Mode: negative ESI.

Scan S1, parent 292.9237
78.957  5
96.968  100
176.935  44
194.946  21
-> Reads as inorganic or metal-containing ion. Confidence 0.80. Retention time: 1.3 min. CE 30.

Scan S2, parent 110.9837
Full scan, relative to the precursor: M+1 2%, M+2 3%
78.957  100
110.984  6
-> Ion formula probably CH4O4P-. This ion alone may not settle the call. Confidence 0.90. Retention time: 1.3 min. CE 30.
Peaks: 78.957 O3P-; 110.984 CH4O4P- (precursor)

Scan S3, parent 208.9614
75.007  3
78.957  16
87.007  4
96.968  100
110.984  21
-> Reads as inorganic or metal-containing ion. Confidence 0.80. Retention time: 1.3 min. CE 30.

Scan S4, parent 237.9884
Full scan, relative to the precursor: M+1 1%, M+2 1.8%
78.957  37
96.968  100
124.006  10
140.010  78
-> Reads as inorganic or metal-containing ion. Confidence 0.80. Retention time: 1.3 min. CE 30.

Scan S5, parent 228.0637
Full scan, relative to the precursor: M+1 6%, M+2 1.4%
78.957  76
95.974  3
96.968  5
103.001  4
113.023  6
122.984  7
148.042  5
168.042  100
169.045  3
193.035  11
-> [M+HCOO]- of C5H14NO4P, probably Phosphocholine, C[N+](C)(C)CCOP(=O)([O-])O. Confidence 0.87. Retention time: 1.3 min. CE 30.
Ranked candidates: Phosphocholine, C[N+](C)(C)CCOP(=O)([O-])O as [M+HCOO]-: 0.87; Demanyl phosphate, CN(C)CCOP(=O)(O)O as [M+CH3COO]-: 0.03; not listed: 0.10
Peaks: 78.957 O3P- metaphosphate; 96.968 H2O4P- dihydrogen phosphate; 113.023 C5H5O3-; 122.984 C2H4O4P-; 168.042 C4H11NO4P- (piece *[N+](C)(C)CCOP(=O)([O-])O)

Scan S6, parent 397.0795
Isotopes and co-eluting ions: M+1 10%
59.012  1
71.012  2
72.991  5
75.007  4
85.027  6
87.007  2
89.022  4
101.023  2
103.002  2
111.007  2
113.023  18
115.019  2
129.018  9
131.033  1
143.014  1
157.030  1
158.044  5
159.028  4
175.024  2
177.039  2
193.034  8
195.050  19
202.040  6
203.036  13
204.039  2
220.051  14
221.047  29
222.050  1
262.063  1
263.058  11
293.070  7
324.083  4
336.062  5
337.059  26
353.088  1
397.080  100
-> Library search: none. No formula scored well. Neutral losses: C2H4O2 to 337.059, C6H8O6 to 221.047. Fragments with one fitting formula: 103.002 C3H3O4-, 89.022 C3H5O3-, 87.007 C3H3O3-, 75.007 C2H3O3-, 72.991 C2HO3-, 71.012 C3H3O2-, 59.012 C2H3O2-. Retention time: 1.4 min. CE 30.

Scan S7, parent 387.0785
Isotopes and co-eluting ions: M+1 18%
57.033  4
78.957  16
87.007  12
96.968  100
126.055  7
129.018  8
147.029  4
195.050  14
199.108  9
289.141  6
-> The ion is C12H19O14-. This ion alone may not settle the call. Much of the strong signal is not assigned to this ion. Retention time: 1.4 min. CE 30.

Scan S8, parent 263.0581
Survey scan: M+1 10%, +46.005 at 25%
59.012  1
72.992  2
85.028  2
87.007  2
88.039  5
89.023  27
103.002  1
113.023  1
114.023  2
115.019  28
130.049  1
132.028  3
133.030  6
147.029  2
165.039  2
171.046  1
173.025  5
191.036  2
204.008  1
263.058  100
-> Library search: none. No formula scored well. Fragments with one fitting formula: 89.023 C3H5O3-, 87.007 C3H3O3-, 72.992 C2HO3-. Retention time: 1.4 min. CE 30.

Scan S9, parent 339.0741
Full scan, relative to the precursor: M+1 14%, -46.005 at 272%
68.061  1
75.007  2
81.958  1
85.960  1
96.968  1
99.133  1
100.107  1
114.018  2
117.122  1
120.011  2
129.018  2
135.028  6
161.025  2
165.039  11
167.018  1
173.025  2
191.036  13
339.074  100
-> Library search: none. Formula candidates: C13H15N4O5S- 0.24. Fragments with one fitting formula: 114.018 C4H4NO3-, 75.007 C2H3O3-. Retention time: 1.4 min. CE 30.

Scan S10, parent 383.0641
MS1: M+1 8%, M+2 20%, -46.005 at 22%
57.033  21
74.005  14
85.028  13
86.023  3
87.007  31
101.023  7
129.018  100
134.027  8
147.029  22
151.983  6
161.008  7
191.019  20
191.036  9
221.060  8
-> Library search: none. Formula candidates: C14H15N4O7S- 0.13. Fragments with one fitting formula: 87.007 C3H3O3-, 57.033 C3H5O-. Retention time: 1.4 min. CE 30.

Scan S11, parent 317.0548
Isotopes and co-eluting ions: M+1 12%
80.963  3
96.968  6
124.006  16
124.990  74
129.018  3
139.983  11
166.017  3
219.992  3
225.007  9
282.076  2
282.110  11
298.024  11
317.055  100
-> C9H17O10S-; most likely C9H18O10S as [M-H]-. No structure assigned. A better scan would help confirm this. Confidence 0.92. Retention time: 1.4 min. CE 30.
Ranked candidates for C9H18O10S [M-H]-: O=S(=O)(O)CC1OC(OCC(O)CO)C(O)C(O)C1O: 0.40; O=S(=O)(O)CC1OC(OC(CO)CO)C(O)C(O)C1O: 0.17; not listed: 0.43
Peaks: 80.963 HO3S-; 124.990 C2H5O4S-; 129.018 C5H5O4-; 225.007 C6H9O7S-; 317.055 C9H17O10S- (precursor)

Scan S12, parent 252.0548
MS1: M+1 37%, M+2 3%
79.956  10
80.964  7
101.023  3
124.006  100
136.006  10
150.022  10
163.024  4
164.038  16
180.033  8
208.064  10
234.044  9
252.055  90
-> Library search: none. No formula scored well. Retention time: 1.4 min. CE 30.

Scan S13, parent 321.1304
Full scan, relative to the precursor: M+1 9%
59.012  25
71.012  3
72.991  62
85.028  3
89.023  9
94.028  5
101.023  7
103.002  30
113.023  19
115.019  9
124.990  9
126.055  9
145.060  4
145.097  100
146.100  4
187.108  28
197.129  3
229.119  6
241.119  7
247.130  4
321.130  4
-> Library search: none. Formula candidates: C12H21N2O8- 0.23. Neutral losses: C6H8O6 to 145.097. Fragments with one fitting formula: 103.002 C3H3O4-, 89.023 C3H5O3-, 72.991 C2HO3-, 59.012 C2H3O2-. Retention time: 1.4 min. CE 30.

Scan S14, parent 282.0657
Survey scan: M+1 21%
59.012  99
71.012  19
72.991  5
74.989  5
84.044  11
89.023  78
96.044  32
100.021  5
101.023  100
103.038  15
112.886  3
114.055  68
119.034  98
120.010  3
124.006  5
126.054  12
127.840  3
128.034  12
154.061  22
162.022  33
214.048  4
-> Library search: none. No formula scored well. Fragments with one fitting formula: 103.038 C4H7O3-, 89.023 C3H5O3-, 71.012 C3H3O2-, 59.012 C2H3O2-. Retention time: 1.4 min. CE 30.

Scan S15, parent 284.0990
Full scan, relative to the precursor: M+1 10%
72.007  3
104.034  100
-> C9H18NO9-; most likely C9H19NO9 as [M-H]-. No structure assigned. Likely class: Carboxylic acids and derivatives. Confidence 0.84. Retention time: 1.4 min. CE 30.
Ranked candidates: NC(CO)C(=O)OC(O)C(O)C(O)C(O)C(O)CO as [M-H]- (in silico): 0.16; NC(CO)C(=O)OCC(O)C(O)C(O)CO as [M+HCOO]-: 0.07; not listed: 0.77
Peaks: 104.034 C3H6NO3-

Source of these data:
Organism: Mus musculus
Instrument: Thermo Q Exactive Orbitrap
Treatment: unilateral ischemia-reperfusion (UIR)
Material: kidney
Time: day 21 after surgery
Method: negative mode
Strain: C57BL/6
Sample metadata: surgery: UIR
Project: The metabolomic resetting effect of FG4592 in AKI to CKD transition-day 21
